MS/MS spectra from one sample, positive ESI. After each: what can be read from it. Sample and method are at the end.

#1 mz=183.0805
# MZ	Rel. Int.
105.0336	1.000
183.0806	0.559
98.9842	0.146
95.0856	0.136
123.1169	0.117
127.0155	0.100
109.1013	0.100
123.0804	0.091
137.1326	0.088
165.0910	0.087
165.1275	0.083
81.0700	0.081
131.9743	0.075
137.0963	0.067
Tentatively Benzophenone, O=C(c1ccccc1)c1ccccc1 or a related isomer (C13H10O, [M+H]+). Confidence 0.50. It comes off at 13.3 min.
Chance of each structure for C13H10O [M+H]+: Benzophenone, O=C(c1ccccc1)c1ccccc1 (36%); other (64%)
Peak formulas, by exact mass: 183.0806 precursor; 105.0336 C7H5O+ (loss of C6H6)

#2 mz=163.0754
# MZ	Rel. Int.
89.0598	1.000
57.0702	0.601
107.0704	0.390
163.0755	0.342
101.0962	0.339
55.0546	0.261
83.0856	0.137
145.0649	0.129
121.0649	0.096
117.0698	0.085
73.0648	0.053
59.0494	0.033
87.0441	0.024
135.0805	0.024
The ion is C10H11O2+. It comes off at 13.2 min.

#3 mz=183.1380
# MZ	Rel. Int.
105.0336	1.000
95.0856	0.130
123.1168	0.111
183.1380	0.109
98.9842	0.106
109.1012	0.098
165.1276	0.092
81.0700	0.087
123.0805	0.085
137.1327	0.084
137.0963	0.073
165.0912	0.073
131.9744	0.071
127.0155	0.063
Ion C11H19O2+, likely [M+H]+ of C11H18O2; structure open. Much of the strong signal is not assigned to this ion. It comes off at 13.5 min.

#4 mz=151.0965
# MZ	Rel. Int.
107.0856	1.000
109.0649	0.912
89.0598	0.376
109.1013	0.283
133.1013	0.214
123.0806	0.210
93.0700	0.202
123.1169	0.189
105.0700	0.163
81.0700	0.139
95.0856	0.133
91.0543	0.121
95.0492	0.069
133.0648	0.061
Ion C6H15O4+, likely [M+H]+ of C6H14O4; structure open. Much of the strong signal is not assigned to this ion. It comes off at 13.4 min.

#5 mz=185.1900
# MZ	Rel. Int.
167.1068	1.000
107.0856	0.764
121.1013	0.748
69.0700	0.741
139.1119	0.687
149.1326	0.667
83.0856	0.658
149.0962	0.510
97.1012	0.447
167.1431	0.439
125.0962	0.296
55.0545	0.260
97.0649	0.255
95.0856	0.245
Ion C12H25O+, likely [M+H]+ of C12H24O; structure open. Much of the strong signal is not assigned to this ion. It comes off at 13.6 min.

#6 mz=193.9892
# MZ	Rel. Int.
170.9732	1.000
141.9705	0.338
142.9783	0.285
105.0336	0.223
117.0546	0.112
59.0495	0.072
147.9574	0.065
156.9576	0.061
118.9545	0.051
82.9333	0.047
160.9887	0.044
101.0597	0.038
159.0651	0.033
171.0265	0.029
Likely inorganic or metal-containing ion. Confidence 0.80. It comes off at 13.4 min.

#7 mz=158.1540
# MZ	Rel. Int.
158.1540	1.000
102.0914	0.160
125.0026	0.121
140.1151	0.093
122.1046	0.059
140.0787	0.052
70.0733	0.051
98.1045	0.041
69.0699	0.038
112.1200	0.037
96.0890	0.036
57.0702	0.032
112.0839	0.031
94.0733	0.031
Ion C9H20NO+, likely [M+H]+ of C9H19NO; structure open. It comes off at 13.5 min.

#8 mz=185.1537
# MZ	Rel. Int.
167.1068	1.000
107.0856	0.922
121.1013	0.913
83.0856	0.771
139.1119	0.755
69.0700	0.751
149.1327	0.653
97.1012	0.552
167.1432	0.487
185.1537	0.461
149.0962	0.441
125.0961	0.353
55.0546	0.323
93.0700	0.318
The ion is C11H21O2+. Confidence 1.00. It comes off at 13.4 min.
Peak formulas, by exact mass: 185.1537 precursor; 167.1432 C11H19O+ (loss of H2O); 149.1327 C11H17+ (loss of 2 H2O); 139.1119 C9H15O+ (loss of C2H6O); 125.0961 C8H13O+ (loss of C3H8O); 121.1013 C9H13+ (loss of C2H8O2); 107.0856 C8H11+ (loss of C3H10O2); 97.1012 C7H13+ (loss of C4H8O2); 93.0700 C7H9+ (loss of C4H12O2); 83.0856 C6H11+ (loss of C5H10O2); 69.0700 C5H9+ (loss of C6H12O2); 55.0546 C4H7+ (loss of C7H14O2)

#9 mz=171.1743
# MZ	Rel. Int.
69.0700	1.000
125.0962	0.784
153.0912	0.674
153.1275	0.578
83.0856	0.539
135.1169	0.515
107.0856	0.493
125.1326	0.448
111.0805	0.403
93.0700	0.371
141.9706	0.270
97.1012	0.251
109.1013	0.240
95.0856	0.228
Ion C11H23O+, likely [M+H]+ of C11H22O; structure open. Much of the strong signal is not assigned to this ion. It comes off at 13.3 min.

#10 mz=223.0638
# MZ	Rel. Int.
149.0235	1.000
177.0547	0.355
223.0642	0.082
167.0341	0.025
Reads as calcium adduct ion (CaC10H15O3+). Confidence 0.57. It comes off at 13.3 min.

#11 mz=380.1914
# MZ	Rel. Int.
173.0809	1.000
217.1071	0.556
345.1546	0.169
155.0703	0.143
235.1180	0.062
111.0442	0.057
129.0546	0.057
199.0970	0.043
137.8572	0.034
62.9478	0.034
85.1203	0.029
Likely O=C(O)CCCCC(=O)OCCOCCOC(=O)CCCCC(=O)O (C16H26O9, [M+NH4]+). Confidence 0.78. It comes off at 13.4 min.
Chance of each structure for C16H26O9 [M+NH4]+: O=C(O)CCCCC(=O)OCCOCCOC(=O)CCCCC(=O)O (78%); other (22%)
Peak formulas, by exact mass: 345.1546 C16H25O8+ (loss of H2O + NH3); 235.1180 C10H19O6+ (piece *OCCOCCOC(=O)CCCCC(=O)O); 217.1071 C10H17O5+ (piece *CCOCCOC(=O)CCCCC(=O)O); 199.0970 C10H15O4+ (loss of C6H15NO5); 173.0809 C8H13O4+ (piece *CCOC(=O)CCCCC(=O)O); 155.0703 C8H11O3+; 129.0546 C6H9O3+ (piece *C(=O)CCCCC(=O)O); 111.0442 C6H7O2+

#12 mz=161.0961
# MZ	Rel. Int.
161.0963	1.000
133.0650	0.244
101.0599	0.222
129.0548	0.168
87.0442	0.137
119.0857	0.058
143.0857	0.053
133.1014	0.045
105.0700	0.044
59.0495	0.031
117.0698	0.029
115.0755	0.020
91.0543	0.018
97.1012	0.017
The ion is C11H13O+. It comes off at 13.5 min.

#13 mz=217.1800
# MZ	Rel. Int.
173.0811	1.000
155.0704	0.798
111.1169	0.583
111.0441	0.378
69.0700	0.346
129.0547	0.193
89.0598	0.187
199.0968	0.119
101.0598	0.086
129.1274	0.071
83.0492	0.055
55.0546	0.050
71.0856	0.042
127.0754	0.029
Ion C12H25O3+, likely [M+H]+ of C12H24O3; structure open. It comes off at 13.3 min.

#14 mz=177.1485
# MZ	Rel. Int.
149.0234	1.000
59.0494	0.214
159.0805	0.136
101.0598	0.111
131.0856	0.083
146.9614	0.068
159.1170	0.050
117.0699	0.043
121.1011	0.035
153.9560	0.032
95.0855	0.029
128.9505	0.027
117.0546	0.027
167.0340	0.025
The ion is C9H21O3+. A better scan would help confirm this. Much of the strong signal is not assigned to this ion. It comes off at 13.4 min.

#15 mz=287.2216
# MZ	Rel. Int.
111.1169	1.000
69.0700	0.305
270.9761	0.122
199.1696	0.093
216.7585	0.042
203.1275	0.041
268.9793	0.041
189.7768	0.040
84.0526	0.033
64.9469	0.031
[M+H]+ of C16H30O4; probably 2,2,4-Trimethyl-1,3-pentadienol diisobutyrate, CC(C)C(=O)OCC(C)(C)C(OC(=O)C(C)C)C(C)C or a near isomer. Likely class: Carboxylic acids and derivatives. Confidence 0.72. It comes off at 13.5 min.
Chance of each structure for C16H30O4 [M+H]+: 2,2,4-Trimethyl-1,3-pentadienol diisobutyrate, CC(C)C(=O)OCC(C)(C)C(OC(=O)C(C)C)C(C)C (45%); other (55%)
Peak formulas, by exact mass: 203.1275 C10H19O4+ (loss of C6H12); 199.1696 C12H23O2+ (loss of C4H8O2); 111.1169 C8H15+ (loss of C8H16O4); 69.0700 C5H9+

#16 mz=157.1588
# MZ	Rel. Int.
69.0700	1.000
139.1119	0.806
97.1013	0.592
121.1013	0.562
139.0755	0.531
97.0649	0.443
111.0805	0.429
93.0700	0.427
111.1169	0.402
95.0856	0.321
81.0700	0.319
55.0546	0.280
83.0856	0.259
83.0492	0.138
Ion C10H21O+, likely [M+H]+ of C10H20O; structure open. It comes off at 13.6 min.

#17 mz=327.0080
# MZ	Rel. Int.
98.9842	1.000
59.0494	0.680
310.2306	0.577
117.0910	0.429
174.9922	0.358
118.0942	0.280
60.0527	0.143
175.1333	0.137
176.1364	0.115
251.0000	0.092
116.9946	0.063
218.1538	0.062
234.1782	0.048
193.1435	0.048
Best ion formula, uncertain: C9H19Cl3O4P+. Confidence 0.66. It comes off at 13.5 min.
Peak formulas, by exact mass: 59.0494 C3H7O+

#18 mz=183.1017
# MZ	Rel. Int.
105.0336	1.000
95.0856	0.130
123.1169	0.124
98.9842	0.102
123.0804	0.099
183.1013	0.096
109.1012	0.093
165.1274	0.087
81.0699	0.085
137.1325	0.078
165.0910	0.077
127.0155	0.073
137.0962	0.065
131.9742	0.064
Ion C10H15O3+, likely [M+H]+ of C10H14O3; structure open. Confidence 0.82. It comes off at 13.5 min.
Peak formulas, by exact mass: 183.1013 precursor; 165.0910 C10H13O2+ (loss of H2O); 137.0962 C9H13O+ (loss of CH2O2); 123.0804 C8H11O+ (loss of C2H4O2); 109.1012 C8H13+ (loss of C2H2O3); 105.0336 C7H5O+ (loss of C3H10O2); 95.0856 C7H11+ (loss of C3H4O3); 81.0699 C6H9+ (loss of C4H6O3)

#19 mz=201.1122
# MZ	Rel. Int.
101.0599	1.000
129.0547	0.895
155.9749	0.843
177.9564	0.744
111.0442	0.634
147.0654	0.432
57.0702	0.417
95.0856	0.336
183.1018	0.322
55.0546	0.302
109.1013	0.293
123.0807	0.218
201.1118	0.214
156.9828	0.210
The ion at 101.0599 would be the monomer if this is a proton-bound dimer. Precursor loses H2O to 183.1018, C6H10O4 to 55.0546. Fragments with one fitting formula: 147.0654 C6H11O4+, 129.0547 C6H9O3+, 123.0807 C8H11O+, 111.0442 C6H7O2+, 109.1013 C8H13+, 101.0599 C5H9O2+, 95.0856 C7H11+, 57.0702 C4H9+, 55.0546 C4H7+. Formula: undetermined. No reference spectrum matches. It comes off at 13.6 min.

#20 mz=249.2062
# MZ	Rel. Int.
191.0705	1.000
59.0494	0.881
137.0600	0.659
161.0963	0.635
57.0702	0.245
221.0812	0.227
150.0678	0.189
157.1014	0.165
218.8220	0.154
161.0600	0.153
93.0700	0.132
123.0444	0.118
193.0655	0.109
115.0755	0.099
The ion is C13H29O4+. A better scan would help confirm this. It comes off at 13.3 min.

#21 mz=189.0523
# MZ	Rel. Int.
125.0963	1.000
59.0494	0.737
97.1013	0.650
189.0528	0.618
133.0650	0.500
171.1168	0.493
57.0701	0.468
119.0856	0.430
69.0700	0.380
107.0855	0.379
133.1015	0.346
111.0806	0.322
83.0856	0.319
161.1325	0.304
Best ion formula, uncertain: C6H14KO4+. Another ion of the same compound would help confirm this. It comes off at 13.3 min.

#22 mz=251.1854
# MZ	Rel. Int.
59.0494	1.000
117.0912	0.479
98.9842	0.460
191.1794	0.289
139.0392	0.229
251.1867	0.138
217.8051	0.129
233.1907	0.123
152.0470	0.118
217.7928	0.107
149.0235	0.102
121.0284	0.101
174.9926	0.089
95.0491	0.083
Tentatively Tetrapropylene glycol, CC(O)COC(C)COC(C)COC(C)CO or a related isomer (C12H26O5, [M+H]+). It comes off at 13.4 min.

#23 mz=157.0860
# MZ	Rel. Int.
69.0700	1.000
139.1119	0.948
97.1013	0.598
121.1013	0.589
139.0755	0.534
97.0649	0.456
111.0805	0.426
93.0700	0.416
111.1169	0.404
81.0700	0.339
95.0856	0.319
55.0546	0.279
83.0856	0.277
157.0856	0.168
Ion C8H13O3+, likely [M+H]+ of C8H12O3; structure open. Confidence 0.76. It comes off at 13.3 min.
Peak formulas, by exact mass: 157.0856 precursor; 139.0755 C8H11O2+ (loss of H2O); 111.0805 C7H11O+ (loss of CH2O2); 97.0649 C6H9O+ (loss of C2H4O2); 95.0856 C7H11+ (loss of CH2O3); 93.0700 C7H9+ (loss of CH2O2 + H2O); 83.0856 C6H11+ (loss of C2H2O3); 81.0700 C6H9+ (loss of C2H4O3); 69.0700 C5H9+ (loss of C3H4O3); 55.0546 C4H7+ (loss of C4H6O3)

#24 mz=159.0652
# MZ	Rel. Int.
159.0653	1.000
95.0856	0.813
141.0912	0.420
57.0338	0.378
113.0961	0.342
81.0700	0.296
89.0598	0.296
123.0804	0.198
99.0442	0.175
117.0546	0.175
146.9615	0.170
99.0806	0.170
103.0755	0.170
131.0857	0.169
Ion C7H11O4+, likely [M+H]+ of C7H10O4; structure open. Confidence 0.84. It comes off at 13.6 min.
Peak formulas, by exact mass: 159.0653 precursor; 117.0546 C5H9O3+ (loss of C2H2O); 103.0755 C5H11O2+ (loss of C2O2); 99.0442 C5H7O2+ (loss of C2H4O2); 89.0598 C4H9O2+ (loss of C3H2O2); 81.0700 C6H9+ (loss of CH2O4); 57.0338 C3H5O+ (loss of C4H6O3)

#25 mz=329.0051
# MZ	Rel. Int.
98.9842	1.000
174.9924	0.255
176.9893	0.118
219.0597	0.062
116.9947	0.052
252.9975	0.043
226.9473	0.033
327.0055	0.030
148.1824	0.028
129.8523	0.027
Best ion formula, uncertain: C9H19Cl3O4P+. What was isolated is the M+2 isotope of that ion. Confidence 0.62. It comes off at 13.4 min.

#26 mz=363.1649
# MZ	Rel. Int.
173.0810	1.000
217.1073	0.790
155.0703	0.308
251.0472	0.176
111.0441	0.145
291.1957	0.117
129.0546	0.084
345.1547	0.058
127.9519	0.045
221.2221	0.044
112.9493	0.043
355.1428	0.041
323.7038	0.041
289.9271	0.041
[M+H]+ of C16H26O9; best candidate, uncertain: O=C(O)CCCCC(=O)OCCOCCOC(=O)CCCCC(=O)O. Confidence 0.54. It comes off at 13.5 min.
Chance of each structure for C16H26O9 [M+H]+: O=C(O)CCCCC(=O)OCCOCCOC(=O)CCCCC(=O)O (54%); other (46%)
Peak formulas, by exact mass: 345.1547 C16H25O8+ (loss of H2O); 217.1073 C10H17O5+ (loss of C6H10O4); 173.0810 C8H13O4+ (loss of C8H14O5); 155.0703 C8H11O3+; 129.0546 C6H9O3+; 111.0441 C6H7O2+

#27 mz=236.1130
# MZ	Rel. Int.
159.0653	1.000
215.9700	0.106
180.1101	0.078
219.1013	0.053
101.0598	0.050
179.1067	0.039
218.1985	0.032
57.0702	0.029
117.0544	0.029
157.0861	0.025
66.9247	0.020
Tentatively triacetin, CC(=O)OCC(COC(C)=O)OC(C)=O or a related isomer (C9H14O6, [M+NH4]+). Confidence 0.63. It comes off at 13.4 min.
Chance of each structure for C9H14O6 [M+NH4]+: triacetin, CC(=O)OCC(COC(C)=O)OC(C)=O (38%); 1,1-diacetyloxypropan-2-yl acetate, CC(=O)OC(C)C(OC(C)=O)OC(C)=O (8%); other (54%)
Peak formulas, by exact mass: 159.0653 C7H11O4+ (loss of C2H7NO2); 101.0598 C5H9O2+ (loss of C4H9NO4)

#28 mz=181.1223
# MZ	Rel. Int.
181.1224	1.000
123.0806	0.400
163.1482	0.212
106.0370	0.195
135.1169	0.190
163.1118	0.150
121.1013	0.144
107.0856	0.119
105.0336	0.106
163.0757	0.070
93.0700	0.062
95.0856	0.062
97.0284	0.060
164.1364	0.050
Ion C11H17O2+, likely [M+H]+ of C11H16O2; structure open. Confidence 0.75. It comes off at 13.5 min.
Peak formulas, by exact mass: 181.1224 precursor; 163.1118 C11H15O+ (loss of H2O); 135.1169 C10H15+ (loss of CH2O2); 123.0806 C8H11O+ (loss of C3H6O); 121.1013 C9H13+ (loss of C2H4O2); 107.0856 C8H11+ (loss of C3H6O2); 97.0284 C5H5O2+ (loss of C6H12); 95.0856 C7H11+ (loss of C4H6O2); 93.0700 C7H9+ (loss of C4H8O2)

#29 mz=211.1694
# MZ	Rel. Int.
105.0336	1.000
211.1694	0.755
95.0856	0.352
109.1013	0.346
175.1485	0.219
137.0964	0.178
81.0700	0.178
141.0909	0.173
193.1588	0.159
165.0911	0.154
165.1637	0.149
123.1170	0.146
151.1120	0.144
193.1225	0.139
Ion C13H23O2+, likely [M+H]+ of C13H22O2; structure open. Confidence 0.87. It comes off at 13.3 min.
Peak formulas, by exact mass: 211.1694 precursor; 193.1588 C13H21O+ (loss of H2O); 175.1485 C13H19+ (loss of 2 H2O); 165.1637 C12H21+ (loss of CH2O2); 151.1120 C10H15O+ (loss of C3H8O); 141.0909 C8H13O2+ (loss of C5H10); 137.0964 C9H13O+ (loss of C4H10O); 123.1170 C9H15+ (loss of C4H8O2); 109.1013 C8H13+ (loss of C5H10O2); 95.0856 C7H11+ (loss of C6H12O2); 81.0700 C6H9+ (loss of C7H14O2)

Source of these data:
Run type: pooled QC
Method: laboratory 24
Dataset: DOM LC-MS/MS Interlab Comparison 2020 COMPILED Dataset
